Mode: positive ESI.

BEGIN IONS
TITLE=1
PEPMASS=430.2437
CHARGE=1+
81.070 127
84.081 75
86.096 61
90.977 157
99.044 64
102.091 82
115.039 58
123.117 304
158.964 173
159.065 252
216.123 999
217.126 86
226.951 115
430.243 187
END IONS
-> [M+H]+ of C21H35NO8, probably COC(=O)CCC(=O)OCCN1C(C)(C)CC(OC(=O)CCC(=O)OC)CC1(C)C. RT 2.9 min.
Chance of each structure for C21H35NO8 [M+H]+: 75% COC(=O)CCC(=O)OCCN1C(C)(C)CC(OC(=O)CCC(=O)OC)CC1(C)C | 25% none of these
Assigned peaks: 430.243 C21H36NO8+ precursor | 216.123 C10H18NO4+ | 159.065 C7H11O4+ (piece *CCOC(=O)CCC(=O)OC) | 123.117 C9H15+ | 115.039 C5H7O3+ (piece *C(=O)CCC(=O)OC) | 102.091 C5H12NO+ | 99.044 C5H7O2+ | 86.096 C5H12N+ | 84.081 C5H10N+ tetrahydropyridinium (piperidine type) | 81.070 C6H9+

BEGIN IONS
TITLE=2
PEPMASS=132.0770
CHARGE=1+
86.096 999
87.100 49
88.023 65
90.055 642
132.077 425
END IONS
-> The ion is C4H10N3O2+. RT 3.0 min.

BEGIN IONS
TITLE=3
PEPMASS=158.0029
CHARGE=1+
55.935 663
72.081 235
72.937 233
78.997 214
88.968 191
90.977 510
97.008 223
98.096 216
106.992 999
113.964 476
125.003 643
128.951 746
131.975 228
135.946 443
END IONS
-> No formula scored well. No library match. RT 3.0 min.

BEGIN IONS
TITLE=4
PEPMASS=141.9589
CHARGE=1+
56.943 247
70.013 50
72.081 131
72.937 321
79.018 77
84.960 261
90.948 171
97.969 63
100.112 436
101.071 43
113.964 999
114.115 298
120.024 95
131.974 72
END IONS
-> Reads as inorganic or metal-containing ion. RT 2.7 min.

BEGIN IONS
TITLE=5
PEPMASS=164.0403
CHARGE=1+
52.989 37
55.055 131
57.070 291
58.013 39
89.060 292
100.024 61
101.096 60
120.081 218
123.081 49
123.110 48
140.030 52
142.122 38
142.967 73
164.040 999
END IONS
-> Neutral losses: CH2O2 + H2O to 100.024. No formula scored well. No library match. RT 2.8 min.

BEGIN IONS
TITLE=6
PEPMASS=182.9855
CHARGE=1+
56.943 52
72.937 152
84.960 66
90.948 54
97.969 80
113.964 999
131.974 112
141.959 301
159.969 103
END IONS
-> Reads as inorganic or metal-containing ion. RT 2.7 min.

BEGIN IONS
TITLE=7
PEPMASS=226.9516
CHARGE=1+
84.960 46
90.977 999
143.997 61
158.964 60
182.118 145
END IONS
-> Probably not a sample metabolite as such: salt cluster ion, C3HO4F3Na3+. RT 3.1 min.

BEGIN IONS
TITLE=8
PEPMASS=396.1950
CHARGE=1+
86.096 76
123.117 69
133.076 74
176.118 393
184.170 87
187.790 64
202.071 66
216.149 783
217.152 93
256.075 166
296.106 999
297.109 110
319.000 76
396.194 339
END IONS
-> Small ions: 133.076 C8H9N2+, 123.117 C9H15+, 86.096 C5H12N+. Candidate ion formulas, none certain: C19H30N3O4S+ (63% of fragment height). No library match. RT 2.7 min.

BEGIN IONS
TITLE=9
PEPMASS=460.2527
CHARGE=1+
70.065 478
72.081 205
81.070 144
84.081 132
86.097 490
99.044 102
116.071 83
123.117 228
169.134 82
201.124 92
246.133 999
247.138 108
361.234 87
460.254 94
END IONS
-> Likely formula C22H37NO9 ([M+H]+, ion C22H38NO9+). This scan alone may not settle the call. RT 2.6 min.
Chance of each structure for C22H37NO9 [M+H]+: 13% COC(=O)CCC(=O)OC1CC(C)(C)N(CCOC(=O)CCC(=O)OCCO)C(C)(C)C1 (in silico) | 87% none of these
Assigned peaks: 460.254 C22H38NO9+ precursor | 246.133 C11H20NO5+ | 123.117 C9H15+ | 116.071 C5H10NO2+ | 99.044 C5H7O2+ | 86.097 C5H12N+ | 84.081 C5H10N+ | 81.070 C6H9+ | 72.081 C4H10N+ | 70.065 C4H8N+

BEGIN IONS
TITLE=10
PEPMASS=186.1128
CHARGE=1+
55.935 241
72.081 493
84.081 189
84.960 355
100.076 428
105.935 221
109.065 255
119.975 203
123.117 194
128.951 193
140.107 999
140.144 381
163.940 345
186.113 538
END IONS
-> Ion formula probably C9H16NO3+. RT 2.6 min.
Assigned peaks: 186.113 C9H16NO3+ precursor | 140.107 C8H14NO+ (CH2O2 lost) | 109.065 C7H9O+ (C2H7NO2 lost) | 100.076 C5H10NO+ (C4H6O2 lost) | 84.081 C5H10N+ | 72.081 C4H10N+

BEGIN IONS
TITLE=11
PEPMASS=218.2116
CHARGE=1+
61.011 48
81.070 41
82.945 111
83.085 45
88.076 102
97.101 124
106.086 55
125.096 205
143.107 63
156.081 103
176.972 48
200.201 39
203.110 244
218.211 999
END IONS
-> Ion formula probably C12H28NO2+. RT 3.1 min.

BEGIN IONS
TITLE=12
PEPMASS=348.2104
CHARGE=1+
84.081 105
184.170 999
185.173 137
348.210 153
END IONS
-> Candidate ion formulas, none certain: C19H30N3OS+ (83% of fragment height). If right, neutral C19H29N3OS, [M+H]+. If C19H30N3OS+: main product ions: 184.170 C11H22NO+, 84.081 C5H10N+. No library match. RT 3.0 min.

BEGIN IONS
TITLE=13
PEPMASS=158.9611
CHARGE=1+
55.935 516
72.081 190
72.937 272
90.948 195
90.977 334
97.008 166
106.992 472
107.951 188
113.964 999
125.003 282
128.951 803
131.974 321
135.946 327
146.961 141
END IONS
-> Reads as inorganic or metal-containing ion. RT 2.8 min.

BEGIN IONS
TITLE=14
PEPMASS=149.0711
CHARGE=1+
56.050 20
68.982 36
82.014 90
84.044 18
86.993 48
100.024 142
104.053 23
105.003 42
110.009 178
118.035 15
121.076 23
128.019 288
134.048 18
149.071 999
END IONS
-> Ion formula probably C8H9N2O+. The call may need more than this one scan. RT 2.7 min.

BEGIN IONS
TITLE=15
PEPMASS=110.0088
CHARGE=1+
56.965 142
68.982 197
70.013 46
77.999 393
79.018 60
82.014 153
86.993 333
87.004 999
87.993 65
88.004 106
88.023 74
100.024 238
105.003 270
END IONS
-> Probably not a sample metabolite as such: magnesium adduct ion, MgC3H4NO2+. RT 3.0 min.

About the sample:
Source: Mus sp.
Mass spectrometer: Q Exactive
Run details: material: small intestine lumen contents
Dataset: Mice GI lumen contents
Accession: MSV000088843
